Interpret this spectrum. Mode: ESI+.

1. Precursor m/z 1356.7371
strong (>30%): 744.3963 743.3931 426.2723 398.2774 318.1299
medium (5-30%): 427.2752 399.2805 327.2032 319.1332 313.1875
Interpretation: Formula: undetermined. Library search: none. tR 209 s.

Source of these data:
Sample origin: Burkholderia
Mass spectrometer: Orbitrap ID-X
Study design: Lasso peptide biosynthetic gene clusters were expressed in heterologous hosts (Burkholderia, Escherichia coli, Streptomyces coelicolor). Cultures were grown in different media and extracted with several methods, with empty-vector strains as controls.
Medium: 2S4G
Method: Orbitrap ID-X LC-MS/MS
Extract: XAD resin
Project: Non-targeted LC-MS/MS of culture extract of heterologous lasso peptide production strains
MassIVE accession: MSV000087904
